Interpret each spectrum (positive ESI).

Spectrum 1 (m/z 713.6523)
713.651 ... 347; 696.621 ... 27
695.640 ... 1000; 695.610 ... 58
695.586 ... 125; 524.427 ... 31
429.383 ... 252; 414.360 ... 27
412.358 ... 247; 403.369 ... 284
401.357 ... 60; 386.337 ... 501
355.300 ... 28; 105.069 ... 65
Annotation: Tentative composition C46H85N2O3+. Retention time: 10.7 min.
Annotated peaks: 105.069: C8H9+; 403.369: C26H47N2O+; 412.358: C28H46NO+; 429.383: C28H49N2O+; 695.640: C46H83N2O2+ (loss of H2O); 713.651: C46H85N2O3+ precursor

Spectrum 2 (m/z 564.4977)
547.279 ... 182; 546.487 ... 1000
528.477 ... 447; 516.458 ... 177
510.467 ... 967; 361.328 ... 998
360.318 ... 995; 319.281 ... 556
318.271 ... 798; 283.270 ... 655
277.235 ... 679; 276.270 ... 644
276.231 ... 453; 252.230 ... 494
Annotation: Likely the lipid Cer 35:3;O3 (C35H65NO4, [M+H]+). Retention time: 10.7 min.

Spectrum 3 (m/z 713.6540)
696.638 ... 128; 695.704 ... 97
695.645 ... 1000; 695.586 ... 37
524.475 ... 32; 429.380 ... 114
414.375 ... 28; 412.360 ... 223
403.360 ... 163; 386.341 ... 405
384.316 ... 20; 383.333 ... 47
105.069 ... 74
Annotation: Tentative composition C46H85N2O3+. Retention time: 10.7 min.
Annotated peaks: 105.069: C8H9+; 383.333: C27H43O+; 386.341: C26H44NO+; 403.360: C27H47O2+; 412.360: C28H46NO+; 695.645: C46H83N2O2+ (loss of H2O)

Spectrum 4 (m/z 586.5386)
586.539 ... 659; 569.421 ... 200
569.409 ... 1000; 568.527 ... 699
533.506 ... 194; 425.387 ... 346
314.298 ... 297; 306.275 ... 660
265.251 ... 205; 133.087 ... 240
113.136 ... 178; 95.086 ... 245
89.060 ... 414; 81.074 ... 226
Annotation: Tentative composition C35H72NO5+. Retention time: 10.7 min.

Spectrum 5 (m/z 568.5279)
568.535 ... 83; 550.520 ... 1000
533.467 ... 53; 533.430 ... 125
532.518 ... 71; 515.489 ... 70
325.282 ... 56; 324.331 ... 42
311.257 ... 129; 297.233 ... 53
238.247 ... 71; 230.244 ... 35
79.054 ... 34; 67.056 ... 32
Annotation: Tentative composition C35H70NO4+. Retention time: 10.8 min.
Annotated peaks: 311.257: C19H35O3+; 550.520: C35H68NO3+ (loss of H2O); 568.535: C35H70NO4+ precursor

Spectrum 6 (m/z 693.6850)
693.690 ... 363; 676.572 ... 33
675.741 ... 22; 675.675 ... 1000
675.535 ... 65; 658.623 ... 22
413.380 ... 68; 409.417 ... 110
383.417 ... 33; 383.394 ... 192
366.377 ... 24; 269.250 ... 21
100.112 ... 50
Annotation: Precursor loses H2O to 675.675. Candidate ion formulas, none certain: C44H89N2O3+ 0.94. Top candidate: [M+H]+ of C44H88N2O3. If C44H89N2O3+: main product ions: 675.675 C44H87N2O2+, 409.417 C26H53N2O+, 100.112 C6H14N+. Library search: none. Retention time: 10.8 min.

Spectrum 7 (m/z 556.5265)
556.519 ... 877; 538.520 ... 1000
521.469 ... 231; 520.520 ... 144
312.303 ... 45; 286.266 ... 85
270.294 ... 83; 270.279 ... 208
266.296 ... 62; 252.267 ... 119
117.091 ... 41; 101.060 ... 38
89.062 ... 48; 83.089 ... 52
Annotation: Precursor loses H2O to 538.520. Candidate ion formulas, none certain: C34H70NO4+ 0.84. Top candidate: [M+H]+ of C34H69NO4. If C34H70NO4+: fragment formulas: 538.520 C34H68NO3+, 270.279 C17H36NO+, 252.267 C17H34N+, 117.091 C6H13O2+. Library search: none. Retention time: 10.8 min.

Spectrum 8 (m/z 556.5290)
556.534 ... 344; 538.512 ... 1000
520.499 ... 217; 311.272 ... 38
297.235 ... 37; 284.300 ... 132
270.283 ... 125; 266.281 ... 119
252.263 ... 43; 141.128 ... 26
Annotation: The ion is C34H70NO4+. A better scan would help confirm this. Retention time: 10.8 min.

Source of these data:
Source given for the study: unidentified soil organisms
Instrument: TripleTOF 5600
Material: soil
Method: positive mode, TripleTOF 5600
Project: Nitrogen deposition soil samples
